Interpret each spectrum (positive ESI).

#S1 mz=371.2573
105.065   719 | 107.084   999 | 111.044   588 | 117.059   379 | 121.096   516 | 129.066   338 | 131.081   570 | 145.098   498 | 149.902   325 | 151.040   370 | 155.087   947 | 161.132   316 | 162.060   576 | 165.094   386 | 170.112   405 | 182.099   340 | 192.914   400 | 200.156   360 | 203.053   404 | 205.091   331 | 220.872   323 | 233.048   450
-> Tentative composition C24H35O3+. This ion alone may not settle the call. Much of the strong signal is not assigned to this ion. Eluted at 25.1 min.

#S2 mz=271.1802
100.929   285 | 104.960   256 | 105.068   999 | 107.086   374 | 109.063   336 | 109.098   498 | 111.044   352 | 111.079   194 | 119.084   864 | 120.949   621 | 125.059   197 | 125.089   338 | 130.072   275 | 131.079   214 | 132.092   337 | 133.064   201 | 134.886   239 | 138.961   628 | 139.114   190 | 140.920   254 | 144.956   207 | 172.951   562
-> Low-mass fragments fit 107.086 C8H11+. No confident formula. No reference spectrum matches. Eluted at 25.2 min.

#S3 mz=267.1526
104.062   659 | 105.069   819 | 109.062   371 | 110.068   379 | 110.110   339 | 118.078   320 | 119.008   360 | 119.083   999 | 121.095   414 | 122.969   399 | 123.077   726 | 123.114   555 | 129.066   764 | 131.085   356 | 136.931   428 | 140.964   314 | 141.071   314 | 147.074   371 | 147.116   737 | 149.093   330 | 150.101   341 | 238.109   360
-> Precursor loses C6H10O4 to 121.095. Low-mass fragments fit 131.085 C10H11+. No confident formula. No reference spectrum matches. Eluted at 25.3 min.

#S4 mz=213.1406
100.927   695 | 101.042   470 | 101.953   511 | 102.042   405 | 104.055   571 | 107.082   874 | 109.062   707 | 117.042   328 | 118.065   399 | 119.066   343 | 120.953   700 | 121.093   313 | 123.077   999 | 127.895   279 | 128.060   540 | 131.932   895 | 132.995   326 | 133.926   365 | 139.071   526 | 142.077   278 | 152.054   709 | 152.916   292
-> No confident formula. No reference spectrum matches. Eluted at 25.4 min.

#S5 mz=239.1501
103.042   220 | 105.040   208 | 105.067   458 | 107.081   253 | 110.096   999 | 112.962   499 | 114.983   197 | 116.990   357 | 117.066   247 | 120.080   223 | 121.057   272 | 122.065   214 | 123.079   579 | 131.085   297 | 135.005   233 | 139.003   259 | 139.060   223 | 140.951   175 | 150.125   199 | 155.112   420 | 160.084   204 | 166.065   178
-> Low-mass fragments fit 131.085 C10H11+, 117.066 C4H9N2O2+, 110.096 C7H12N+, 107.081 C3H11N2O2+. No confident formula. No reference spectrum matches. Eluted at 25.4 min.

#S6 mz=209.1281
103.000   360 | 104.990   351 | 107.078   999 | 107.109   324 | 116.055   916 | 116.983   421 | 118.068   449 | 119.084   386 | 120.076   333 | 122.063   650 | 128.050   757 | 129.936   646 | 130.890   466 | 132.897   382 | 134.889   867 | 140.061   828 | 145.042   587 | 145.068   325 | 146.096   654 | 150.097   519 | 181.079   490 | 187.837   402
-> Low-mass fragments fit 146.096 C10H12N+. No confident formula. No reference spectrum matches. Eluted at 25.5 min.

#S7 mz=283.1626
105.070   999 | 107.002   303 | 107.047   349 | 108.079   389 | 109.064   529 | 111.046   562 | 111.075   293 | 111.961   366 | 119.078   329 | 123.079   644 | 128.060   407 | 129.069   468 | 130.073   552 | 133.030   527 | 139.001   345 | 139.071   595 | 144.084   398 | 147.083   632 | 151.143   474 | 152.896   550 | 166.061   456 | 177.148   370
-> No confident formula. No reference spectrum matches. Eluted at 25.6 min.

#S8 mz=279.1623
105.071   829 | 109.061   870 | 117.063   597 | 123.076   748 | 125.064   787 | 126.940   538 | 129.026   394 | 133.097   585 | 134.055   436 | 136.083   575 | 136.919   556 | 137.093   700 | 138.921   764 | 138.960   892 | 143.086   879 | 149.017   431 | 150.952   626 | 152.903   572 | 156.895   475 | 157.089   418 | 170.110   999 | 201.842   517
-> Low-mass fragments fit 143.086 C11H11+, 105.071 C8H9+. No confident formula. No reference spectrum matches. Eluted at 25.7 min.

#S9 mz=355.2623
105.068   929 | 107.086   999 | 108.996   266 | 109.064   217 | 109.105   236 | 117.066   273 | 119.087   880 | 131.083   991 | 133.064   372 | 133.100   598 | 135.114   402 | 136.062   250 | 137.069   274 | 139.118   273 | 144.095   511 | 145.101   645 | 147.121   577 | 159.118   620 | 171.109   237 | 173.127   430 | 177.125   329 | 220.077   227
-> Low-mass fragments fit 159.118 C12H15+, 145.101 C11H13+, 117.066 C4H9N2O2+, 107.086 C8H11+. No confident formula. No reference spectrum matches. Eluted at 25.7 min.

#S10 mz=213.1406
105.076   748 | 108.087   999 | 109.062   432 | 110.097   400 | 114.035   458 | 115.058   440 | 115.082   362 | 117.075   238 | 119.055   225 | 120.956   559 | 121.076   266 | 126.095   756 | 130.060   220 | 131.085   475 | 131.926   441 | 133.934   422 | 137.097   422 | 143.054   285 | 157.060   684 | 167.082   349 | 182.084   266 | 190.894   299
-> Low-mass fragments fit 121.076 C7H9N2+. No confident formula. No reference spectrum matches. Eluted at 25.8 min.

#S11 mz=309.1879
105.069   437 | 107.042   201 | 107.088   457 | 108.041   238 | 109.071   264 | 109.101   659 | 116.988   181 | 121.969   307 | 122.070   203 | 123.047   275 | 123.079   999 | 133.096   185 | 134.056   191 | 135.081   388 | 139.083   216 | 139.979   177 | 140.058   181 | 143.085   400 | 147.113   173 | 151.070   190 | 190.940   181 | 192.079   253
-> Low-mass fragments fit 147.113 C6H15N2O2+, 135.081 C9H11O+, 109.101 C8H13+. No confident formula. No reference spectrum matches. Eluted at 25.8 min.

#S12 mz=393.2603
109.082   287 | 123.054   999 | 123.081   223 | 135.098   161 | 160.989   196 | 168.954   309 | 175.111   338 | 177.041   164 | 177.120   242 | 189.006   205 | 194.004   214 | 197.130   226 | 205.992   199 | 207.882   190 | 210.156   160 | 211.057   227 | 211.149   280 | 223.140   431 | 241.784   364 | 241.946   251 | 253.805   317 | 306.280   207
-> No confident formula. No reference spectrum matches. Eluted at 25.9 min.

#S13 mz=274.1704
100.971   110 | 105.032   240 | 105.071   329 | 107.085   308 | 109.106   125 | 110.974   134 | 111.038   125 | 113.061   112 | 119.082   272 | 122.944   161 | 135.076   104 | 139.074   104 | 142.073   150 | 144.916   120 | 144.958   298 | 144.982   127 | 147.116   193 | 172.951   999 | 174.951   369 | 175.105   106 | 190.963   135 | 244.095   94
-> No confident formula. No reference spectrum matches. Eluted at 26.0 min.

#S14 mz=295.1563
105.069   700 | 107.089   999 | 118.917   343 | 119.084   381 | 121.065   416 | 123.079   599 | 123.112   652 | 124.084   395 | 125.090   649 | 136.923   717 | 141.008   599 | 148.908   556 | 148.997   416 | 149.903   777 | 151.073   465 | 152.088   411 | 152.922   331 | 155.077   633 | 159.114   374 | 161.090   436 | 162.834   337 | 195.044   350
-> Low-mass fragments fit 121.065 C8H9O+, 105.069 C8H9+. No confident formula. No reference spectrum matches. Eluted at 26.1 min.

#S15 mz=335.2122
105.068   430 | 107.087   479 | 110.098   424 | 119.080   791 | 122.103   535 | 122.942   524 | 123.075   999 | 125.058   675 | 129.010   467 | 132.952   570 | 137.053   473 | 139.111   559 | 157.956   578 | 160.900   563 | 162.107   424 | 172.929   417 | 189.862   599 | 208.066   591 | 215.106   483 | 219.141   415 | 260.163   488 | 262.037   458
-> No confident formula. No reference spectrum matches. Eluted at 26.3 min.

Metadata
Listed for the study as a whole: rat, mouse
Acquired on: 6530 QTOF/MS
Preparation in this study: Plasma samples from orally dosed animals analysed by LC-MS/MS on an Agilent 6530 QTOF.
Sample metadata: material: plasma; time: 1 h
Title: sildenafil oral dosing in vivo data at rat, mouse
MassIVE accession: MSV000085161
